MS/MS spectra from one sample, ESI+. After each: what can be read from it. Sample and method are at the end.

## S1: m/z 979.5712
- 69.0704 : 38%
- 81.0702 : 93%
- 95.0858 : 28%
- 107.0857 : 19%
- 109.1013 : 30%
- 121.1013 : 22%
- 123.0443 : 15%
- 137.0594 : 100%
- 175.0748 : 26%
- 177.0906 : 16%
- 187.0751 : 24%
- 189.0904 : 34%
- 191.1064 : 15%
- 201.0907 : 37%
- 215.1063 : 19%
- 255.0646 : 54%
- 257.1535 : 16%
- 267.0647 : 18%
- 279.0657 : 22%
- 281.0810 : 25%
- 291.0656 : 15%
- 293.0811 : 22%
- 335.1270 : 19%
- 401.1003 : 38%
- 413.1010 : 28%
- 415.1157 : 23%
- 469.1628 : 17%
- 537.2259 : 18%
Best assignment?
Fragments with one fitting formula: 123.0443 C7H7O2+, 109.1013 C8H13+, 107.0857 C8H11+, 95.0858 C7H11+, 81.0702 C6H9+, 69.0704 C5H9+. No formula scored well. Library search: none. Elutes at 457 s.

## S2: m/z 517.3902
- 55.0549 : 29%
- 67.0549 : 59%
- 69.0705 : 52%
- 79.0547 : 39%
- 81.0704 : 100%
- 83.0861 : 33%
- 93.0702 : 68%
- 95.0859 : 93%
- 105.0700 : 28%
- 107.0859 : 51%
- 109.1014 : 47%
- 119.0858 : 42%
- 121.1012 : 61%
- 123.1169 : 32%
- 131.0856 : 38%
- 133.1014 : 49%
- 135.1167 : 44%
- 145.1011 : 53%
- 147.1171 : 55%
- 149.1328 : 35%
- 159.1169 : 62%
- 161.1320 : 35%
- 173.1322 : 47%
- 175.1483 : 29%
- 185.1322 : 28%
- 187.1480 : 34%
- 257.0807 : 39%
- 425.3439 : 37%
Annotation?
Fragments with one fitting formula: 173.1322 C13H17+, 159.1169 C12H15+, 149.1328 C11H17+, 147.1171 C11H15+, 145.1011 C11H13+, 135.1167 C10H15+, 133.1014 C10H13+, 131.0856 C10H11+, 123.1169 C9H15+, 119.0858 C9H11+, 109.1014 C8H13+, 107.0859 C8H11+, 105.0700 C8H9+, 95.0859 C7H11+, 93.0702 C7H9+, 83.0861 C6H11+, 81.0704 C6H9+, 79.0547 C6H7+, 69.0705 C5H9+, 67.0549 C5H7+. No formula scored well. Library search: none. Elutes at 458 s.

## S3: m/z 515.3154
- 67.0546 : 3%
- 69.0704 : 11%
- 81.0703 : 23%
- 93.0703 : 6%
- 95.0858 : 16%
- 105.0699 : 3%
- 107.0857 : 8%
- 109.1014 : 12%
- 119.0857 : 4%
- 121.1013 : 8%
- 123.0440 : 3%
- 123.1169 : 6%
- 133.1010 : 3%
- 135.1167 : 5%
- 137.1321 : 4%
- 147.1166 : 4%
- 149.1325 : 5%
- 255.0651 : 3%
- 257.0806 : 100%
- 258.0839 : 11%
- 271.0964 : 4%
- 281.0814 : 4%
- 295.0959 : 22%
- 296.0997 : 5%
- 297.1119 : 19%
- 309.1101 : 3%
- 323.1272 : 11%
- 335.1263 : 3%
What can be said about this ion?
Fragments with one fitting formula: 149.1325 C11H17+, 123.1169 C9H15+, 109.1014 C8H13+, 107.0857 C8H11+, 95.0858 C7H11+, 93.0703 C7H9+, 81.0703 C6H9+, 69.0704 C5H9+. No formula scored well. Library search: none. Elutes at 460 s.

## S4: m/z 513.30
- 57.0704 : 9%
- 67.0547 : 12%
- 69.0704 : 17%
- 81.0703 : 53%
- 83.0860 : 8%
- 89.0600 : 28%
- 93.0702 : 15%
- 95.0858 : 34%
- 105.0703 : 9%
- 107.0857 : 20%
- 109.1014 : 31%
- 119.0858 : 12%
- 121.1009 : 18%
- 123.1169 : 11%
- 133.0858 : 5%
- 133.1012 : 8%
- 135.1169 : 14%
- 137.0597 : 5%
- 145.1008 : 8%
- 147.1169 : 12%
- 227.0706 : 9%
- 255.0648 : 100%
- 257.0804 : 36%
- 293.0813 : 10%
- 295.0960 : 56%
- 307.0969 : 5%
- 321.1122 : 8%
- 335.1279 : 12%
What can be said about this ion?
Fragments with one fitting formula: 147.1169 C11H15+, 135.1169 C10H15+, 133.1012 C10H13+, 133.0858 C6H13O3+, 123.1169 C9H15+, 119.0858 C9H11+, 109.1014 C8H13+, 107.0857 C8H11+, 105.0703 C8H9+, 95.0858 C7H11+, 93.0702 C7H9+, 89.0600 C4H9O2+, 83.0860 C6H11+, 81.0703 C6H9+, 69.0704 C5H9+, 67.0547 C5H7+, 57.0704 C4H9+. Possible markers: 89.0600 (polyethylene glycol unit). No formula scored well. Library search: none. Elutes at 461 s.

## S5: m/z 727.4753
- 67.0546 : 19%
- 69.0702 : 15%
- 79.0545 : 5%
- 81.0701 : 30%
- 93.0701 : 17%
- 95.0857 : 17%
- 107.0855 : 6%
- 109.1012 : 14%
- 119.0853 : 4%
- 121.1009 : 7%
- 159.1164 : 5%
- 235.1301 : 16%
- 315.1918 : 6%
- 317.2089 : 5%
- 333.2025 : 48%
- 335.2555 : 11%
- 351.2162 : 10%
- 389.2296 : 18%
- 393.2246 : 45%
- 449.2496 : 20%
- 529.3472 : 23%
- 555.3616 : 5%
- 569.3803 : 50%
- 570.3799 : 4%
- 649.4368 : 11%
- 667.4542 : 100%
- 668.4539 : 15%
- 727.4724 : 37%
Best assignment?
Fragments with one fitting formula: 109.1012 C8H13+, 107.0855 C8H11+, 95.0857 C7H11+, 93.0701 C7H9+, 81.0701 C6H9+, 69.0702 C5H9+, 67.0546 C5H7+. No formula scored well. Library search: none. Elutes at 469 s.

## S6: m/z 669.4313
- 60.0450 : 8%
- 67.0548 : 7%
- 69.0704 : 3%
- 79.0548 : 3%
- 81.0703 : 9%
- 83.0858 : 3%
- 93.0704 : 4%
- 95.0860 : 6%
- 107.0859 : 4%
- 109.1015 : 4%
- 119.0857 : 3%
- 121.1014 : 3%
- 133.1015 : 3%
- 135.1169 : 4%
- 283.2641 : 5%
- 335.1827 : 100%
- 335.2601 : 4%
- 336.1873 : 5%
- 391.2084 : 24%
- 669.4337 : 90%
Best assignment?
Fragments with one fitting formula: 95.0860 C7H11+, 81.0703 C6H9+, 67.0548 C5H7+. No formula scored well. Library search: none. Elutes at 470 s.

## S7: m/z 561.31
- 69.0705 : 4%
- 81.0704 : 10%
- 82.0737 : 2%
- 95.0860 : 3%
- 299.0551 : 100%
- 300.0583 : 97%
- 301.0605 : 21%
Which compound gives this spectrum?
Fragments with one fitting formula: 81.0704 C6H9+. No formula scored well. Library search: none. Elutes at 476 s.

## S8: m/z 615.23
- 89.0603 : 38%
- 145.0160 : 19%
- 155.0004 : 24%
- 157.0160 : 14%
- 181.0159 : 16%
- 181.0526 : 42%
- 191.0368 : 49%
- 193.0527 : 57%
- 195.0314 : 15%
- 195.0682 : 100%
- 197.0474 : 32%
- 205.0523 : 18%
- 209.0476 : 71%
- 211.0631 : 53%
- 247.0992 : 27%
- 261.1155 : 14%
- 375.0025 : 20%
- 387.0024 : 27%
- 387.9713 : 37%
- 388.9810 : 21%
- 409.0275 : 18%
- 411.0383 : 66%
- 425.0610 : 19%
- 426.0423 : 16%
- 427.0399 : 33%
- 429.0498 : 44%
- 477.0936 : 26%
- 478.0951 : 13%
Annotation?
Fragments with one fitting formula: 89.0603 C4H9O2+. Possible markers: 89.0603 (polyethylene glycol unit). No formula scored well. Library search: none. Elutes at 477 s.

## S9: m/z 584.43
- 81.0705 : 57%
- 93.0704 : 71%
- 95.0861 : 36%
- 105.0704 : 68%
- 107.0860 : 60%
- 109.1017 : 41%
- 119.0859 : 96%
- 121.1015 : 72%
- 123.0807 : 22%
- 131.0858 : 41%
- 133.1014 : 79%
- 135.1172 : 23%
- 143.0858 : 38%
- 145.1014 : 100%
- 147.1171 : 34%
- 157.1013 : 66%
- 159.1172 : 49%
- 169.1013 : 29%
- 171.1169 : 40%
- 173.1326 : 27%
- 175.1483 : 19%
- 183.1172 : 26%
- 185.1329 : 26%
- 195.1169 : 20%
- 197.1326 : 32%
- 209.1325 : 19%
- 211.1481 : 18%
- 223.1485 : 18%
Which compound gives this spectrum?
Fragments with one fitting formula: 173.1326 C13H17+, 171.1169 C13H15+, 169.1013 C13H13+, 159.1172 C12H15+, 157.1013 C12H13+, 147.1171 C11H15+, 145.1014 C11H13+, 143.0858 C11H11+, 135.1172 C10H15+, 133.1014 C10H13+, 131.0858 C10H11+, 123.0807 C8H11O+, 119.0859 C9H11+, 109.1017 C8H13+, 107.0860 C8H11+, 105.0704 C8H9+, 95.0861 C7H11+, 93.0704 C7H9+, 81.0705 C6H9+. No formula scored well. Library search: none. Elutes at 482 s.

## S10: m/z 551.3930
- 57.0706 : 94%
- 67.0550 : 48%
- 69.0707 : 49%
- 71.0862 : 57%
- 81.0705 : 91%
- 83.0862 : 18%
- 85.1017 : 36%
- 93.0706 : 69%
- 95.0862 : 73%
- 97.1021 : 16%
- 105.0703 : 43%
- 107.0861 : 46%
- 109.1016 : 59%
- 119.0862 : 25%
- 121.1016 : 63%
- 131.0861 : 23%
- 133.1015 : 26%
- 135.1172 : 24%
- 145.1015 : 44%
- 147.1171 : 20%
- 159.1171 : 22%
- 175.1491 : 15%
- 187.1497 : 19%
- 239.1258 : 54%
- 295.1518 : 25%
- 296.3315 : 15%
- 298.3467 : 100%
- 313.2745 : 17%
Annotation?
Fragments with one fitting formula: 159.1171 C12H15+, 147.1171 C11H15+, 145.1015 C11H13+, 135.1172 C10H15+, 133.1015 C10H13+, 131.0861 C10H11+, 119.0862 C9H11+, 109.1016 C8H13+, 107.0861 C8H11+, 105.0703 C8H9+, 85.1017 C6H13+, 83.0862 C6H11+, 81.0705 C6H9+. No formula scored well. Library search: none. Elutes at 488 s.

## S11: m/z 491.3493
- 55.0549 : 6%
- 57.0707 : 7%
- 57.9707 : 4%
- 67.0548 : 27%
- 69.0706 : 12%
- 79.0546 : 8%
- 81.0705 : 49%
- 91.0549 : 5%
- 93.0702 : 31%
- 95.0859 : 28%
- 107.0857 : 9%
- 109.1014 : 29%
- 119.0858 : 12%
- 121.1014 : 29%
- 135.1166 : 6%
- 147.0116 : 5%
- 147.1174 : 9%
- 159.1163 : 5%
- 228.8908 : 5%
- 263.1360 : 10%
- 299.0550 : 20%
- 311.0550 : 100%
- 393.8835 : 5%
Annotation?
Fragments with one fitting formula: 147.1174 C11H15+, 135.1166 C10H15+, 119.0858 C9H11+, 109.1014 C8H13+, 107.0857 C8H11+, 95.0859 C7H11+, 93.0702 C7H9+, 81.0705 C6H9+, 79.0546 C6H7+, 67.0548 C5H7+. No formula scored well. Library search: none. Elutes at 491 s.

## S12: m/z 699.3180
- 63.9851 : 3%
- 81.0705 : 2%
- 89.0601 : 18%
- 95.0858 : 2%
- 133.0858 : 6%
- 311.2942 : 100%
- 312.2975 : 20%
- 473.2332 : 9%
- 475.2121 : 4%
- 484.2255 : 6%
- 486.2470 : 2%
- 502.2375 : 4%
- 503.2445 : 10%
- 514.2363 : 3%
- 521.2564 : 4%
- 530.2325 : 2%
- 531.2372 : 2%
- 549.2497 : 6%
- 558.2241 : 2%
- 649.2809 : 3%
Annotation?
Fragments with one fitting formula: 133.0858 C6H13O3+, 89.0601 C4H9O2+. Possible markers: 89.0601 (polyethylene glycol unit). No formula scored well. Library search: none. Elutes at 498 s.

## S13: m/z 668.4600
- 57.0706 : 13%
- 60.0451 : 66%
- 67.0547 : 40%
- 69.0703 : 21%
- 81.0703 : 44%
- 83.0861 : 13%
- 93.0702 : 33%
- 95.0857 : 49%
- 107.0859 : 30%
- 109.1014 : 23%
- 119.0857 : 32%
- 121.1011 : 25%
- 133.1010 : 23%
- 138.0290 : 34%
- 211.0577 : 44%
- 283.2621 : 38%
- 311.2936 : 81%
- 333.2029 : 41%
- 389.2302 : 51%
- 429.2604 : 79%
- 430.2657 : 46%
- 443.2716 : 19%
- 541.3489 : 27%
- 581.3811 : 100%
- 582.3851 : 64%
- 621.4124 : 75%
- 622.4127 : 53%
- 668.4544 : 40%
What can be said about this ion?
Fragments with one fitting formula: 133.1010 C10H13+, 119.0857 C9H11+, 109.1014 C8H13+, 107.0859 C8H11+, 95.0857 C7H11+, 93.0702 C7H9+, 83.0861 C6H11+, 81.0703 C6H9+, 69.0703 C5H9+, 67.0547 C5H7+. No formula scored well. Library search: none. Elutes at 498 s.

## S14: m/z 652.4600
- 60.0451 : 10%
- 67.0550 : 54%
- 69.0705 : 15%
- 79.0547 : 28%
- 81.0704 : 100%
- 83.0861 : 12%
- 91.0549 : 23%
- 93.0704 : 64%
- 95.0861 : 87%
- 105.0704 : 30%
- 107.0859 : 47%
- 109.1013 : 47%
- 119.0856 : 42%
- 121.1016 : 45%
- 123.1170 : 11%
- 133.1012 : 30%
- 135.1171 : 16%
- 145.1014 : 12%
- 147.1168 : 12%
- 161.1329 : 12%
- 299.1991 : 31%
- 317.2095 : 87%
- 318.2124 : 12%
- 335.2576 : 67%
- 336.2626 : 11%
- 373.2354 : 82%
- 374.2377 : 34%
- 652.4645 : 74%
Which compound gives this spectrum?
Fragments with one fitting formula: 161.1329 C12H17+, 147.1168 C11H15+, 145.1014 C11H13+, 135.1171 C10H15+, 133.1012 C10H13+, 123.1170 C9H15+, 119.0856 C9H11+, 109.1013 C8H13+, 107.0859 C8H11+, 105.0704 C8H9+, 95.0861 C7H11+, 93.0704 C7H9+, 83.0861 C6H11+, 81.0704 C6H9+, 79.0547 C6H7+, 69.0705 C5H9+. No formula scored well. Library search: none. Elutes at 505 s.

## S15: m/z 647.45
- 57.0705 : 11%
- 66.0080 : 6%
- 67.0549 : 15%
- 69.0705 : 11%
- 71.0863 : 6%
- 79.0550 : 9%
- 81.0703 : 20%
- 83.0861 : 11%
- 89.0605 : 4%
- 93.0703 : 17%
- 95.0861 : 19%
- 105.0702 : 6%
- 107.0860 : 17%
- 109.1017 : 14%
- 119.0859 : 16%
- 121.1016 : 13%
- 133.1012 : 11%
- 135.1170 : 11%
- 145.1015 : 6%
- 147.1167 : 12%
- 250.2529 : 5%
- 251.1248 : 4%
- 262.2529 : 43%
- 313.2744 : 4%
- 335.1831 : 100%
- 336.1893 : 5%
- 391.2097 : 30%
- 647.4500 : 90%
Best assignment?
Fragments with one fitting formula: 147.1167 C11H15+, 145.1015 C11H13+, 135.1170 C10H15+, 133.1012 C10H13+, 119.0859 C9H11+, 109.1017 C8H13+, 107.0860 C8H11+, 105.0702 C8H9+, 95.0861 C7H11+, 93.0703 C7H9+, 83.0861 C6H11+, 81.0703 C6H9+. No formula scored well. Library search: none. Elutes at 505 s.

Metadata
Species: Euphorbiaceae
Instrument: Q-Exactive Plus
Preparation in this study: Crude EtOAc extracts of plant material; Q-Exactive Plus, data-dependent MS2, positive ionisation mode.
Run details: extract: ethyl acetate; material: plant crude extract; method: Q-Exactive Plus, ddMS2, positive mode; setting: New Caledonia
Title: New Caledonian Euphorbiaceae part1
MassIVE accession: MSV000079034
